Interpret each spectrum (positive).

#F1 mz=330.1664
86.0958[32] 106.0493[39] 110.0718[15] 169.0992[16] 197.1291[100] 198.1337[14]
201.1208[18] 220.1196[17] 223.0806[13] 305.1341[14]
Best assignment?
Ion C14H24N3O6+, likely [M+H]+ of C14H23N3O6; structure open. This scan alone may not settle the call. Confidence 0.78. Observed at 1.5 min.
Candidates, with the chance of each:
CCC(C)C(NC(=O)C1CCC(=O)N1)C(=O)NC(CO)C(=O)O as [M+H]+ (in silico), p=4%
Glu-Leu-Ser, CC(C)CC(NC(=O)C(N)CCC(=O)O)C(=O)NC(CO)C(=O)O as [M+H-H2O]+, p=3%
Glu-Ile-Ser, CCC(C)C(NC(=O)C(N)CCC(=O)O)C(=O)NC(CO)C(=O)O as [M+H-H2O]+, p=3%
something else, p=90%
Fragment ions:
197.1291: C10H17N2O2+
110.0718: C5H8N3+
106.0493: C3H8NO3+
86.0958: C5H12N+

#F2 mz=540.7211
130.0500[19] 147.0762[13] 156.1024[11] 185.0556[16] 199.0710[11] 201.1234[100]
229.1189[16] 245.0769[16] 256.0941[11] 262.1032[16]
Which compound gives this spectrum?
Fragments with one fitting formula: 130.0500 C5H8NO3+. Observed at 1.5 min.

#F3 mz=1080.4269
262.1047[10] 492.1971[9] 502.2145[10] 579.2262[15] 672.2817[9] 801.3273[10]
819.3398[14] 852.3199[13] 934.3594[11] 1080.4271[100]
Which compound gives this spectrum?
No confident match or formula. Observed at 1.5 min.

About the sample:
Organism: Staphylococcus aureus
MS platform: impact
Medium: CA-MHB
Strain: TCH1516
Time: 2.0 h
Method: positive polarity, MS2
Title: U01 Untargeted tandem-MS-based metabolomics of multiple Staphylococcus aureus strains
